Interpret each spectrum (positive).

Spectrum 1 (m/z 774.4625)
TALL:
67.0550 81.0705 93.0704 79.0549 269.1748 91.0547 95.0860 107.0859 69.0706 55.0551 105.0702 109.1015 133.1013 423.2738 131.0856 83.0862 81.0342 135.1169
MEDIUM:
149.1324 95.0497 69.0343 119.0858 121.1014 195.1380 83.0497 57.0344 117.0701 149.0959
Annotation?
C39H68NO14+; most likely C39H64O14 as [M+NH4]+. No structure assigned. (p = 0.77). Collision energy 27.5.
Annotated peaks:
55.0551 C4H7+
57.0344 C3H5O+
67.0550 C5H7+
69.0343 C4H5O+
69.0706 C5H9+
79.0549 C6H7+
81.0342 C5H5O+
81.0705 C6H9+
83.0497 C5H7O+
83.0862 C6H11+
91.0547 C7H7+
93.0704 C7H9+
95.0497 C6H7O+
95.0860 C7H11+
105.0702 C8H9+
107.0859 C8H11+
109.1015 C8H13+
117.0701 C9H9+
119.0858 C9H11+
121.1014 C9H13+
131.0856 C10H11+
133.1013 C10H13+
135.1169 C10H15+
149.0959 C10H13O+
149.1324 C11H17+
195.1380 C12H19O2+
269.1748 C15H25O4+
423.2738 C24H39O6+

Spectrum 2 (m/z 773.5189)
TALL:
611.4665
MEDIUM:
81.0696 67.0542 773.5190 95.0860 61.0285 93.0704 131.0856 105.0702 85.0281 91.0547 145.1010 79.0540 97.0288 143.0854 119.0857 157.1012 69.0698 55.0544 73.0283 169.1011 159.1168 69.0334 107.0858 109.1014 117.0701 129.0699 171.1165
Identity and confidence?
Neutral losses: C6H10O5 to 611.4665. Small ions: 171.1165 C13H15+, 169.1011 C13H13+, 159.1168 C12H15+, 157.1012 C12H13+, 145.1010 C11H13+, 143.0854 C11H11+, 131.0856 C10H11+, 129.0699 C10H9+, 119.0857 C9H11+, 117.0701 C9H9+, 109.1014 C8H13+, 107.0858 C8H11+, 105.0702 C8H9+, 97.0288 C5H5O2+, 95.0860 C7H11+, 93.0704 C7H9+, 91.0547 C7H7+, 85.0281 C4H5O2+, 81.0696 C6H9+, 79.0540 C6H7+, 73.0283 C3H5O2+, 69.0698 C5H9+, 69.0334 C4H5O+, 67.0542 C5H7+, 61.0285 C2H5O2+, 55.0544 C4H7+. Collision energy 27.5.

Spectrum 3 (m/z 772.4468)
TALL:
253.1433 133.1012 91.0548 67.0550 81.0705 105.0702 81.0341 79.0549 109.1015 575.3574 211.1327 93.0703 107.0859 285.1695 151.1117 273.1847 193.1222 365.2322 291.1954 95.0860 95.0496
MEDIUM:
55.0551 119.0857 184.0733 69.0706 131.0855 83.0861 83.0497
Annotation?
C39H66NO14+; most likely C39H62O14 as [M+NH4]+. No structure assigned. (p = 0.81). Collision energy 27.5.
Annotated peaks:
55.0551 C4H7+
67.0550 C5H7+
69.0706 C5H9+
79.0549 C6H7+
81.0341 C5H5O+
81.0705 C6H9+
83.0497 C5H7O+
83.0861 C6H11+
91.0548 C7H7+
93.0703 C7H9+
95.0496 C6H7O+
95.0860 C7H11+
105.0702 C8H9+
107.0859 C8H11+
109.1015 C8H13+
119.0857 C9H11+
131.0855 C10H11+
133.1012 C10H13+
151.1117 C10H15O+
184.0733 C9H12O4+•
193.1222 C12H17O2+
211.1327 C12H19O3+
253.1433 C14H21O4+
273.1847 C18H25O2+
285.1695 C15H25O5+
291.1954 C18H27O3+
365.2322 C21H33O5+
575.3574 C33H51O8+

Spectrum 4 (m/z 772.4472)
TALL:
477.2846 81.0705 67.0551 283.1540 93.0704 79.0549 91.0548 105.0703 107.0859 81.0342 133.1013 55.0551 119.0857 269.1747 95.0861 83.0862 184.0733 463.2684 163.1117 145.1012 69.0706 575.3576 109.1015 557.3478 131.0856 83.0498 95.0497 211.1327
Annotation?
C39H66NO14+; most likely C39H62O14 as [M+NH4]+. No structure assigned. (p = 0.82). Collision energy 27.5.
Annotated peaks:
55.0551 C4H7+
67.0551 C5H7+
69.0706 C5H9+
79.0549 C6H7+
81.0342 C5H5O+
81.0705 C6H9+
83.0498 C5H7O+
83.0862 C6H11+
91.0548 C7H7+
93.0704 C7H9+
95.0497 C6H7O+
95.0861 C7H11+
105.0703 C8H9+
107.0859 C8H11+
109.1015 C8H13+
119.0857 C9H11+
131.0856 C10H11+
133.1013 C10H13+
145.1012 C11H13+
163.1117 C11H15O+
184.0733 C9H12O4+•
211.1327 C12H19O3+
269.1747 C15H25O4+
283.1540 C15H23O5+
463.2684 C26H39O7+
477.2846 C27H41O7+
575.3576 C33H51O8+

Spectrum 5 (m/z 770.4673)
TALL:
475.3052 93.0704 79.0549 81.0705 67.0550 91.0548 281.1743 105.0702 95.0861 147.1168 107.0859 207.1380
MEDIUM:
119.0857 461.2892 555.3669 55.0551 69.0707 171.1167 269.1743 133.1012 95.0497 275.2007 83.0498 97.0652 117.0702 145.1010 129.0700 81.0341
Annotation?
Small ions: 171.1167 C13H15+, 147.1168 C11H15+, 145.1010 C11H13+, 133.1012 C10H13+, 129.0700 C10H9+, 119.0857 C9H11+, 117.0702 C9H9+, 107.0859 C8H11+, 105.0702 C8H9+, 97.0652 C6H9O+, 95.0861 C7H11+, 95.0497 C6H7O+, 93.0704 C7H9+, 91.0548 C7H7+. Collision energy 27.5.

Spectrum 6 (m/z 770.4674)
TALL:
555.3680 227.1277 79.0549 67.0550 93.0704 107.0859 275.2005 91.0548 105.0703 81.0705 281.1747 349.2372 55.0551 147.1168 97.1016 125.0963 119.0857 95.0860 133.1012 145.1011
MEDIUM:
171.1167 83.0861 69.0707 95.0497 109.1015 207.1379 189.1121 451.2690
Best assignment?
Small ions: 171.1167 C13H15+, 147.1168 C11H15+, 145.1011 C11H13+, 133.1012 C10H13+, 125.0963 C8H13O+, 119.0857 C9H11+, 109.1015 C8H13+, 107.0859 C8H11+, 105.0703 C8H9+, 97.1016 C7H13+, 95.0860 C7H11+, 95.0497 C6H7O+, 93.0704 C7H9+, 91.0548 C7H7+. Collision energy 27.5.

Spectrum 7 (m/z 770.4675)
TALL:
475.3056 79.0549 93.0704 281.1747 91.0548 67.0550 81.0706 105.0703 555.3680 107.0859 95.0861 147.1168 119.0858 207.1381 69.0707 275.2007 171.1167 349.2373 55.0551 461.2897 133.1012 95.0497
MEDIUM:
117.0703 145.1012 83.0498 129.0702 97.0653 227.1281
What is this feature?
Small ions: 171.1167 C13H15+, 147.1168 C11H15+, 145.1012 C11H13+, 133.1012 C10H13+, 129.0702 C10H9+, 119.0858 C9H11+, 117.0703 C9H9+, 107.0859 C8H11+, 105.0703 C8H9+, 97.0653 C6H9O+, 95.0861 C7H11+, 95.0497 C6H7O+, 93.0704 C7H9+, 91.0548 C7H7+. Collision energy 27.5.

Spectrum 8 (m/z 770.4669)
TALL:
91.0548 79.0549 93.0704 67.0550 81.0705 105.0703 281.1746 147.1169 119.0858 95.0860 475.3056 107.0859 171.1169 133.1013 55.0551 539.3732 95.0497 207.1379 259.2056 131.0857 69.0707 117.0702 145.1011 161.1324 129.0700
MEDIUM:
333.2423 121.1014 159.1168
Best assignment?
Small ions: 171.1169 C13H15+, 161.1324 C12H17+, 159.1168 C12H15+, 147.1169 C11H15+, 145.1011 C11H13+, 133.1013 C10H13+, 131.0857 C10H11+, 129.0700 C10H9+, 121.1014 C9H13+, 119.0858 C9H11+, 117.0702 C9H9+, 107.0859 C8H11+, 105.0703 C8H9+, 95.0860 C7H11+, 95.0497 C6H7O+, 93.0704 C7H9+, 91.0548 C7H7+. Collision energy 27.5.

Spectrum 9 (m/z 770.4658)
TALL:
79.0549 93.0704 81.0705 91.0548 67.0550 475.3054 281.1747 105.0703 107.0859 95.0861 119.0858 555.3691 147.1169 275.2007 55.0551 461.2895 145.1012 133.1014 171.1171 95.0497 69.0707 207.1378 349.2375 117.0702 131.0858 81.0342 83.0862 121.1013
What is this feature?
Small ions: 171.1171 C13H15+, 147.1169 C11H15+, 145.1012 C11H13+, 133.1014 C10H13+, 131.0858 C10H11+, 121.1013 C9H13+, 119.0858 C9H11+, 117.0702 C9H9+, 107.0859 C8H11+, 105.0703 C8H9+, 95.0861 C7H11+, 95.0497 C6H7O+, 93.0704 C7H9+. Collision energy 27.5.

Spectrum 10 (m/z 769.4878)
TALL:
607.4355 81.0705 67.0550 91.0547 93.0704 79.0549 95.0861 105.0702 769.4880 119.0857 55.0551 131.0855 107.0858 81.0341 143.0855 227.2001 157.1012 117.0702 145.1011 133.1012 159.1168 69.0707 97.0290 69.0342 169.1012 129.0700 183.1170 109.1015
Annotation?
Neutral losses: C6H10O5 to 607.4355. Small ions: 169.1012 C13H13+, 159.1168 C12H15+, 157.1012 C12H13+, 145.1011 C11H13+, 143.0855 C11H11+, 133.1012 C10H13+, 131.0855 C10H11+, 129.0700 C10H9+, 119.0857 C9H11+, 117.0702 C9H9+, 109.1015 C8H13+, 107.0858 C8H11+, 105.0702 C8H9+, 97.0290 C5H5O2+, 95.0861 C7H11+, 93.0704 C7H9+, 91.0547 C7H7+. Collision energy 27.5.

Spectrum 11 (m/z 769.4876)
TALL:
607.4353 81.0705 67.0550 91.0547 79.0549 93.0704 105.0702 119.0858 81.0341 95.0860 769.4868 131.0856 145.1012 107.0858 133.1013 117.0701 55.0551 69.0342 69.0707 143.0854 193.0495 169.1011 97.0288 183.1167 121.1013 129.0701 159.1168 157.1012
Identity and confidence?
Neutral losses: C6H10O5 to 607.4353. Small ions: 169.1011 C13H13+, 159.1168 C12H15+, 157.1012 C12H13+, 145.1012 C11H13+, 143.0854 C11H11+, 133.1013 C10H13+, 131.0856 C10H11+, 129.0701 C10H9+, 121.1013 C9H13+, 119.0858 C9H11+, 117.0701 C9H9+, 107.0858 C8H11+, 105.0702 C8H9+, 97.0288 C5H5O2+, 95.0860 C7H11+, 93.0704 C7H9+, 91.0547 C7H7+. Collision energy 27.5.

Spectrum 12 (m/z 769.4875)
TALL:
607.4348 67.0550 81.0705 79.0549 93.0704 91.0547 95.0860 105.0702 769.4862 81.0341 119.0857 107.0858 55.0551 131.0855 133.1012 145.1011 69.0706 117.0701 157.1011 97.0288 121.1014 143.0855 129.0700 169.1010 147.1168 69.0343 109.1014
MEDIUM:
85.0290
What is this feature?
Neutral losses: C6H10O5 to 607.4348. Small ions: 169.1010 C13H13+, 157.1011 C12H13+, 147.1168 C11H15+, 145.1011 C11H13+, 143.0855 C11H11+, 133.1012 C10H13+, 131.0855 C10H11+, 129.0700 C10H9+, 121.1014 C9H13+, 119.0857 C9H11+, 117.0701 C9H9+, 109.1014 C8H13+, 107.0858 C8H11+, 105.0702 C8H9+, 97.0288 C5H5O2+, 95.0860 C7H11+, 93.0704 C7H9+, 91.0547 C7H7+, 85.0290 C4H5O2+. Collision energy 27.5.

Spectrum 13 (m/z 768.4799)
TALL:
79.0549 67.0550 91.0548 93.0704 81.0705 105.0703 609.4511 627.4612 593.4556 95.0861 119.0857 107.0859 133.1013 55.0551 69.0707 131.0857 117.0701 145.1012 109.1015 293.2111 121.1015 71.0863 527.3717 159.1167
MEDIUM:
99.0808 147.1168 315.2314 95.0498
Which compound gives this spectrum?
Tentative composition C41H71NO10P+. (p = 0.53). Collision energy 27.5.
Annotated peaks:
55.0551 C4H7+
67.0550 C5H7+
69.0707 C5H9+
71.0863 C5H11+
79.0549 C6H7+
81.0705 C6H9+
91.0548 C7H7+
93.0704 C7H9+
95.0498 C6H7O+
95.0861 C7H11+
99.0808 C6H11O+
105.0703 C8H9+
107.0859 C8H11+
109.1015 C8H13+
117.0701 C9H9+
119.0857 C9H11+
121.1015 C9H13+
131.0857 C10H11+
133.1013 C10H13+
145.1012 C11H13+
147.1168 C11H15+
159.1167 C12H15+
293.2111 C18H29O3+
315.2314 C21H31O2+
527.3717 C26H56O8P+
Candidates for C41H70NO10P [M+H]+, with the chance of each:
CCC=CCC=CC=CC(O)CCCCCCCC(=O)OCC(COP(=O)(O)OCCN)OC(=O)CCCCCCCCc1oc(CCC)c(C)c1C (0.07)
CCC=CCC=CC=CC(O)CCCCCCCC(=O)OC(COC(=O)CCCCCCCCc1oc(CCC)c(C)c1C)COP(=O)(O)OCCN (0.07)
CCC=CCC(O)C=CC=CCCCCCCCC(=O)OC(COC(=O)CCCCCCCCc1oc(CCC)c(C)c1C)COP(=O)(O)OCCN (0.06)
CCC=CCC(O)C=CC=CCCCCCCCC(=O)OCC(COP(=O)(O)OCCN)OC(=O)CCCCCCCCc1oc(CCC)c(C)c1C (0.06)
not listed (0.74)

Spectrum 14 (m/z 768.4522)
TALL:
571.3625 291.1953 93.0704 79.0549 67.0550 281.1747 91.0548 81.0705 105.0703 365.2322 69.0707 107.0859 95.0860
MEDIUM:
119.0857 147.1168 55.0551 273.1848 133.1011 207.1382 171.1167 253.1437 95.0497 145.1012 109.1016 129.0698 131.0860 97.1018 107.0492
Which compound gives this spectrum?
C40H66NO13+; most likely C40H62O13 as [M+NH4]+. No structure assigned. (p = 0.77). Collision energy 27.5.
Annotated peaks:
55.0551 C4H7+
67.0550 C5H7+
69.0707 C5H9+
79.0549 C6H7+
81.0705 C6H9+
91.0548 C7H7+
93.0704 C7H9+
95.0497 C6H7O+
95.0860 C7H11+
97.1018 C7H13+
105.0703 C8H9+
107.0492 C7H7O+
107.0859 C8H11+
109.1016 C8H13+
119.0857 C9H11+
129.0698 C10H9+
131.0860 C10H11+
133.1011 C10H13+
145.1012 C11H13+
147.1168 C11H15+
171.1167 C13H15+
207.1382 C13H19O2+
253.1437 C14H21O4+
273.1848 C18H25O2+
281.1747 C16H25O4+
291.1953 C18H27O3+
365.2322 C21H33O5+
571.3625 C34H51O7+

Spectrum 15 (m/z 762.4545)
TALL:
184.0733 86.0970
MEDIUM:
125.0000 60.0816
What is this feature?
Tentative composition C38H69NO12P+. (p = 0.83). Collision energy 27.5.
Annotated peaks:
60.0816 C3H10N+
86.0970 C5H12N+
125.0000 C2H6O4P+
184.0733 C5H15NO4P+

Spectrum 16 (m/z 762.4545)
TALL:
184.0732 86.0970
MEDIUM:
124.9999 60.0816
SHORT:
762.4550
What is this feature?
Tentative composition C38H69NO12P+. (p = 0.83). Collision energy 27.5.
Annotated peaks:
60.0816 C3H10N+
86.0970 C5H12N+
124.9999 C2H6O4P+
184.0732 C5H15NO4P+
762.4550 precursor

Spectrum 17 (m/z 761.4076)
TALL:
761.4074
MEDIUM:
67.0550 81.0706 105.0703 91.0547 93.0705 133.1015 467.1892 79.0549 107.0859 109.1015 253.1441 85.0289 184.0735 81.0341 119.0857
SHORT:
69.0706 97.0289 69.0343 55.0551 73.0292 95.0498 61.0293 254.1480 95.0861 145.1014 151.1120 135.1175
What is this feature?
Small ions: 151.1120 C10H15O+, 145.1014 C11H13+, 133.1015 C10H13+, 119.0857 C9H11+, 109.1015 C8H13+, 107.0859 C8H11+, 105.0703 C8H9+, 97.0289 C5H5O2+, 91.0547 C7H7+, 85.0289 C4H5O2+. Collision energy 27.5.

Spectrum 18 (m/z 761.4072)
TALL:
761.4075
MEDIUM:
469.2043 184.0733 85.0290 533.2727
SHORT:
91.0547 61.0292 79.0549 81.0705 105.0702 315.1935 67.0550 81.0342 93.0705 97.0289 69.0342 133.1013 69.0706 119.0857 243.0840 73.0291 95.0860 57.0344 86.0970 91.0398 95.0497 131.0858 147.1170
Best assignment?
Small ions: 147.1170 C11H15+, 133.1013 C10H13+, 131.0858 C10H11+, 119.0857 C9H11+, 105.0702 C8H9+, 97.0289 C5H5O2+, 95.0860 C7H11+, 95.0497 C6H7O+, 91.0547 C7H7+. Collision energy 27.5.

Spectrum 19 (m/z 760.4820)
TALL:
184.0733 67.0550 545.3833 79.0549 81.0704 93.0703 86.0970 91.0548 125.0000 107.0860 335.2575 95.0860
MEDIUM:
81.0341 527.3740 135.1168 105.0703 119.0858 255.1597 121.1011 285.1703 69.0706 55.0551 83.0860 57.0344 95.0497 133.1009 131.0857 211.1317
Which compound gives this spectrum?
Small ions: 135.1168 C10H15+, 133.1009 C10H13+, 131.0857 C10H11+, 121.1011 C9H13+, 119.0858 C9H11+, 107.0860 C8H11+, 105.0703 C8H9+, 95.0860 C7H11+, 95.0497 C6H7O+, 93.0703 C7H9+, 91.0548 C7H7+, 86.0970 C5H12N+, 83.0860 C6H11+. Collision energy 27.5.

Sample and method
Species named by the depositors: Carya illinoinensis
MS platform: Q Exactive
Title: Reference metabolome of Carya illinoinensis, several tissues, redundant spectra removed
